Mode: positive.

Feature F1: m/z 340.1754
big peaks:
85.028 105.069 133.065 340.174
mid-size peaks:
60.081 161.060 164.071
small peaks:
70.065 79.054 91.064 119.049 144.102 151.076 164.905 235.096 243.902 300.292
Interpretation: A weak lead: CAR 10:4;O2, C17H25NO6, [M+H]+. Confidence 0.53. RT 3.8 min.
Peak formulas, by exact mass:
  m/z 60.081 C3H10N+
  m/z 85.028 C4H5O2+
  m/z 105.069 C8H9+
  m/z 133.065 C9H9O+
  m/z 144.102 C7H14NO2+
  m/z 161.060 C10H9O2+
  m/z 164.071 C9H10NO2+
  m/z 340.174 precursor

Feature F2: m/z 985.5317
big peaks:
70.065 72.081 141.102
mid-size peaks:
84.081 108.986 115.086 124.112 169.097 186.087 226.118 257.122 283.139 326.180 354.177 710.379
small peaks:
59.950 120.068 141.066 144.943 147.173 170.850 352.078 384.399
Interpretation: Low-mass fragments fit 169.097 C8H13N2O2+, 124.112 C8H14N+, 115.086 C5H11N2O+, 84.081 C5H10N+, 72.081 C4H10N+, 70.065 C4H8N+. Possible markers: 70.065 (proline immonium). RT 3.8 min.

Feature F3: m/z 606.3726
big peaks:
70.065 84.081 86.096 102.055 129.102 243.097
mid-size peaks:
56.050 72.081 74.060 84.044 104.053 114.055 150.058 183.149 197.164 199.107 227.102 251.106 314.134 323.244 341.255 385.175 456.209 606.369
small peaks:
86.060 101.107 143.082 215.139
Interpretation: Low-mass fragments fit 114.055 C5H8NO2+, 102.055 C4H8NO2+, 86.096 C5H12N+, 84.081 C5H10N+, 84.044 C4H6NO+, 74.060 C3H8NO+, 72.081 C4H10N+, 70.065 C4H8N+, 56.050 C3H6N+. Possible markers: 86.096 (leucine or isoleucine immonium), 84.081 (lysine or pipecolate immonium), 84.044 (glutamate or glutamine fragment). RT 3.9 min.

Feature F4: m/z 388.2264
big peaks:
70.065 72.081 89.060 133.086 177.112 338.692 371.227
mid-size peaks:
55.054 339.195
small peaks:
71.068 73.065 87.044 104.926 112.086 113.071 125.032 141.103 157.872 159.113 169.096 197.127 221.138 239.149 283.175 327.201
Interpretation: Low-mass fragments fit 133.086 C6H13O3+, 89.060 C4H9O2+, 72.081 C4H10N+, 70.065 C4H8N+, 55.054 C4H7+. Possible markers: 133.086 (polyethylene glycol unit), 89.060 (polyethylene glycol unit), 70.065 (proline immonium). Tentative formulas, best first: C18H34N3O4S+ (70% of fragment height). RT 3.9 min.

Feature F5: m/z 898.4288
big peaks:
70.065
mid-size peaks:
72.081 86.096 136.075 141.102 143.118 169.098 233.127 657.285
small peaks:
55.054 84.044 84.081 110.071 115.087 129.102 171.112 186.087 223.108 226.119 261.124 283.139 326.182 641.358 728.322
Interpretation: Low-mass fragments fit 143.118 C7H15N2O+, 141.102 C7H13N2O+, 136.075 C8H10NO+, 86.096 C5H12N+, 72.081 C4H10N+, 70.065 C4H8N+. Possible markers: 70.065 (proline immonium). RT 3.9 min.

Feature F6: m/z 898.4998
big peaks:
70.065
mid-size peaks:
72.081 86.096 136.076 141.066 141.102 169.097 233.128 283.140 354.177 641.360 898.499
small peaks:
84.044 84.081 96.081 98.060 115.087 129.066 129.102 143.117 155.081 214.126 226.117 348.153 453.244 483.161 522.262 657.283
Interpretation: Low-mass fragments fit 141.102 C7H13N2O+, 141.066 C6H9N2O2+, 136.076 C8H10NO+, 86.096 C5H12N+, 72.081 C4H10N+, 70.065 C4H8N+. Possible markers: 136.076 (tyrosine immonium), 70.065 (proline immonium). RT 4.0 min.

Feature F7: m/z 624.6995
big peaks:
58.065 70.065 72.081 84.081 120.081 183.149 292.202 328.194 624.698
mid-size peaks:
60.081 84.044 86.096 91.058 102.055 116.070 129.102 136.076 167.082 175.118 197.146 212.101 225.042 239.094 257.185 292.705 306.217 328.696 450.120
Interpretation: Low-mass fragments fit 167.082 C8H11N2O2+, 136.076 C8H10NO+, 116.070 C5H10NO2+, 102.055 C4H8NO2+, 86.096 C5H12N+, 84.081 C5H10N+, 84.044 C4H6NO+, 72.081 C4H10N+, 70.065 C4H8N+, 60.081 C3H10N+, 58.065 C3H8N+. Possible markers: 136.076 (tyrosine immonium), 86.096 (leucine or isoleucine immonium), 84.081 (lysine or pipecolate immonium). RT 4.1 min.

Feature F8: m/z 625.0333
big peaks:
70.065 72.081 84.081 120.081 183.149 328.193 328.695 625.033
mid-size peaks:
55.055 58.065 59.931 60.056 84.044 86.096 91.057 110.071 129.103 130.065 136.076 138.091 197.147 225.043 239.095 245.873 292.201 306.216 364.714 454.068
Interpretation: Low-mass fragments fit 138.091 C8H12NO+, 136.076 C8H10NO+, 130.065 C9H8N+, 110.071 C5H8N3+, 86.096 C5H12N+, 84.081 C5H10N+, 84.044 C4H6NO+, 72.081 C4H10N+, 70.065 C4H8N+, 58.065 C3H8N+, 55.055 C4H7+. Possible markers: 86.096 (leucine or isoleucine immonium), 84.081 (lysine or pipecolate immonium), 70.065 (proline immonium). RT 4.1 min.

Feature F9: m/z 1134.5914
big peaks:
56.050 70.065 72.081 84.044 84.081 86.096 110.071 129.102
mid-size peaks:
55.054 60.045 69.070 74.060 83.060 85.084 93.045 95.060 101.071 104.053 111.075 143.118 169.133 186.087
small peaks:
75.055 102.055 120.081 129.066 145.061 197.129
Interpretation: Low-mass fragments fit 169.133 C9H17N2O+, 143.118 C7H15N2O+, 110.071 C5H8N3+, 101.071 C4H9N2O+, 95.060 C5H7N2+, 93.045 C5H5N2+, 86.096 C5H12N+, 84.081 C5H10N+, 84.044 C4H6NO+, 83.060 C4H7N2+, 74.060 C3H8NO+, 72.081 C4H10N+, 70.065 C4H8N+, 69.070 C5H9+, 60.045 C2H6NO+, 56.050 C3H6N+, 55.054 C4H7+. Possible markers: 110.071 (histidine immonium), 86.096 (leucine or isoleucine immonium), 84.081 (lysine or pipecolate immonium). RT 4.1 min.

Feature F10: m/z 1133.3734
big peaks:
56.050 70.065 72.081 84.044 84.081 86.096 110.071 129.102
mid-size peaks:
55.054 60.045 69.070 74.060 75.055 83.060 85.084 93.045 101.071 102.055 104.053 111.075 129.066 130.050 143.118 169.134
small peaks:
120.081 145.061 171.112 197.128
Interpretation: Low-mass fragments fit 169.134 C9H17N2O+, 143.118 C7H15N2O+, 130.050 C5H8NO3+, 129.066 C5H9N2O2+, 110.071 C5H8N3+, 102.055 C4H8NO2+, 101.071 C4H9N2O+, 93.045 C5H5N2+, 86.096 C5H12N+, 84.081 C5H10N+, 84.044 C4H6NO+, 83.060 C4H7N2+, 75.055 C2H7N2O+, 74.060 C3H8NO+, 72.081 C4H10N+, 70.065 C4H8N+, 69.070 C5H9+, 60.045 C2H6NO+, 56.050 C3H6N+, 55.054 C4H7+. Possible markers: 110.071 (histidine immonium), 86.096 (leucine or isoleucine immonium), 84.081 (lysine or pipecolate immonium). RT 4.1 min.

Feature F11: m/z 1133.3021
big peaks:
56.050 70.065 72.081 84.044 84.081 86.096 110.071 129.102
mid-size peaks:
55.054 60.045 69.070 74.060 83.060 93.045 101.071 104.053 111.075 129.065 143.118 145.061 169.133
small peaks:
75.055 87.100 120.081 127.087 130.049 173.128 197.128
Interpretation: Low-mass fragments fit 145.061 C5H9N2O3+, 143.118 C7H15N2O+, 129.065 C5H9N2O2+, 110.071 C5H8N3+, 101.071 C4H9N2O+, 93.045 C5H5N2+, 86.096 C5H12N+, 84.081 C5H10N+, 84.044 C4H6NO+, 83.060 C4H7N2+, 74.060 C3H8NO+, 72.081 C4H10N+, 70.065 C4H8N+, 69.070 C5H9+, 60.045 C2H6NO+, 56.050 C3H6N+, 55.054 C4H7+. Possible markers: 110.071 (histidine immonium), 86.096 (leucine or isoleucine immonium), 84.081 (lysine or pipecolate immonium). RT 4.2 min.

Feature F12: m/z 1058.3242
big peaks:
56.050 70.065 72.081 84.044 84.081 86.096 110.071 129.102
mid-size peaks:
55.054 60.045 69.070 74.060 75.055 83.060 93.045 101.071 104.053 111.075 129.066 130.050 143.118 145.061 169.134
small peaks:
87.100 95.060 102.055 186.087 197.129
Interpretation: Low-mass fragments fit 169.134 C9H17N2O+, 145.061 C5H9N2O3+, 143.118 C7H15N2O+, 130.050 C5H8NO3+, 129.066 C5H9N2O2+, 110.071 C5H8N3+, 101.071 C4H9N2O+, 93.045 C5H5N2+, 86.096 C5H12N+, 84.081 C5H10N+, 84.044 C4H6NO+, 83.060 C4H7N2+, 75.055 C2H7N2O+, 74.060 C3H8NO+, 72.081 C4H10N+, 70.065 C4H8N+, 69.070 C5H9+, 60.045 C2H6NO+, 56.050 C3H6N+, 55.054 C4H7+. Possible markers: 110.071 (histidine immonium), 86.096 (leucine or isoleucine immonium), 84.081 (lysine or pipecolate immonium). RT 4.2 min.

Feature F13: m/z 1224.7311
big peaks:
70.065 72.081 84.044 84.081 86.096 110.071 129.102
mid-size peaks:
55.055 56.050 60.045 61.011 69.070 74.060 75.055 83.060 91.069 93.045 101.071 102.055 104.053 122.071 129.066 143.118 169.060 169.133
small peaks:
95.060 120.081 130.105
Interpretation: Low-mass fragments fit 169.133 C9H17N2O+, 169.060 C7H9N2O3+, 143.118 C7H15N2O+, 129.066 C5H9N2O2+, 122.071 C6H8N3+, 110.071 C5H8N3+, 102.055 C4H8NO2+, 101.071 C4H9N2O+, 93.045 C5H5N2+, 86.096 C5H12N+, 84.081 C5H10N+, 84.044 C4H6NO+, 83.060 C4H7N2+, 75.055 C2H7N2O+, 74.060 C3H8NO+, 72.081 C4H10N+, 70.065 C4H8N+, 69.070 C5H9+, 60.045 C2H6NO+, 56.050 C3H6N+, 55.055 C4H7+. Possible markers: 110.071 (histidine immonium), 86.096 (leucine or isoleucine immonium), 84.081 (lysine or pipecolate immonium). RT 4.2 min.

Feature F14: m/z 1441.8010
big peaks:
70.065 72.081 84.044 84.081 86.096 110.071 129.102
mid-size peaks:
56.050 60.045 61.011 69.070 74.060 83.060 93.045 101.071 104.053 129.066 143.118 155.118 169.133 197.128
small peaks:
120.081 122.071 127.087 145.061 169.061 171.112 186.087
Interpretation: Low-mass fragments fit 155.118 C8H15N2O+, 143.118 C7H15N2O+, 129.066 C5H9N2O2+, 110.071 C5H8N3+, 101.071 C4H9N2O+, 93.045 C5H5N2+, 86.096 C5H12N+, 84.081 C5H10N+, 84.044 C4H6NO+, 83.060 C4H7N2+, 74.060 C3H8NO+, 72.081 C4H10N+, 70.065 C4H8N+, 69.070 C5H9+, 60.045 C2H6NO+, 56.050 C3H6N+. Possible markers: 110.071 (histidine immonium), 86.096 (leucine or isoleucine immonium), 84.081 (lysine or pipecolate immonium). RT 4.2 min.

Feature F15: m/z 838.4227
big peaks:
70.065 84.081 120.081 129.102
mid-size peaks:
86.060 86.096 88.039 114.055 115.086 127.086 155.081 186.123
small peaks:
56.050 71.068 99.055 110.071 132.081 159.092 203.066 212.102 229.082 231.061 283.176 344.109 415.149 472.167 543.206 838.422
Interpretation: Low-mass fragments fit 155.081 C7H11N2O2+, 127.086 C6H11N2O+, 115.086 C5H11N2O+, 114.055 C5H8NO2+, 88.039 C3H6NO2+, 86.096 C5H12N+, 86.060 C4H8NO+, 84.081 C5H10N+, 70.065 C4H8N+. Possible markers: 84.081 (lysine or pipecolate immonium), 70.065 (proline immonium). RT 4.2 min.

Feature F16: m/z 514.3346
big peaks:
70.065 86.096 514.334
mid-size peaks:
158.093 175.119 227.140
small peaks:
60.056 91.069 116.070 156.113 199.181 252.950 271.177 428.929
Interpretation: Low-mass fragments fit 86.096 C5H12N+, 70.065 C4H8N+. Possible markers: 86.096 (leucine or isoleucine immonium), 70.065 (proline immonium). RT 4.2 min.

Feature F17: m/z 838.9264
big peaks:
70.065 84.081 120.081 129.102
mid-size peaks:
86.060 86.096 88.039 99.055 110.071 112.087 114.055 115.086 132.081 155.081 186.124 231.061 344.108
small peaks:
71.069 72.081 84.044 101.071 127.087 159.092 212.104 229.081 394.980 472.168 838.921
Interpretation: Low-mass fragments fit 155.081 C7H11N2O2+, 132.081 C9H10N+, 115.086 C5H11N2O+, 114.055 C5H8NO2+, 112.087 C5H10N3+, 110.071 C5H8N3+, 99.055 C4H7N2O+, 88.039 C3H6NO2+, 86.096 C5H12N+, 86.060 C4H8NO+, 84.081 C5H10N+, 70.065 C4H8N+. Possible markers: 84.081 (lysine or pipecolate immonium), 70.065 (proline immonium). RT 4.2 min.

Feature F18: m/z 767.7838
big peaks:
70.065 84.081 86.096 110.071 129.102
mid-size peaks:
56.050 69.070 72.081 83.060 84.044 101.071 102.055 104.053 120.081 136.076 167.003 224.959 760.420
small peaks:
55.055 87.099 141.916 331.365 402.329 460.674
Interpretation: Low-mass fragments fit 136.076 C8H10NO+, 110.071 C5H8N3+, 102.055 C4H8NO2+, 101.071 C4H9N2O+, 86.096 C5H12N+, 84.081 C5H10N+, 84.044 C4H6NO+, 83.060 C4H7N2+, 72.081 C4H10N+, 70.065 C4H8N+, 69.070 C5H9+, 56.050 C3H6N+. Possible markers: 110.071 (histidine immonium), 86.096 (leucine or isoleucine immonium), 84.081 (lysine or pipecolate immonium). RT 4.4 min.

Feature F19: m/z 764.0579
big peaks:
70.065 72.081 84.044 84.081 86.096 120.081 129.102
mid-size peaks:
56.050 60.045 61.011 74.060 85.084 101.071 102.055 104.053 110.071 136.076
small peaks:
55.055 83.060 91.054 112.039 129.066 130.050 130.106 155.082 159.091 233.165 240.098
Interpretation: Low-mass fragments fit 136.076 C8H10NO+, 110.071 C5H8N3+, 102.055 C4H8NO2+, 101.071 C4H9N2O+, 86.096 C5H12N+, 84.081 C5H10N+, 84.044 C4H6NO+, 74.060 C3H8NO+, 72.081 C4H10N+, 70.065 C4H8N+, 60.045 C2H6NO+, 56.050 C3H6N+. Possible markers: 86.096 (leucine or isoleucine immonium), 84.081 (lysine or pipecolate immonium), 84.044 (glutamate or glutamine fragment). RT 4.4 min.

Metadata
Source: Mus musculus
Instrument: Q Exactive
This injection: extract: 70% methanol; material: liver; genotype: wild type
Data set: BAAT knockout mouse metabolome
Tags: Mouse, bile acid, BAAT
MassIVE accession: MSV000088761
